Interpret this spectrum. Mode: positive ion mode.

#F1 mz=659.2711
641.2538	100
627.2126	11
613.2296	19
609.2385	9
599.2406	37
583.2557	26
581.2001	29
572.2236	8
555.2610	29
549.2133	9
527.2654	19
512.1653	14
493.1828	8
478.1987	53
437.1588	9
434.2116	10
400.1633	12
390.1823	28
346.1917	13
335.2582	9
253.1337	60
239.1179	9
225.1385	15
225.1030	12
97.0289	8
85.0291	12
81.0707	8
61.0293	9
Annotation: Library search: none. No confident formula. Losses from the precursor: C2H6O to 613.2296. Small ions: 97.0289 C5H5O2+. Collision energy 27.5.

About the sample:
Organism listed for the study: Ficus carica
Acquired on: Q Exactive
Dataset: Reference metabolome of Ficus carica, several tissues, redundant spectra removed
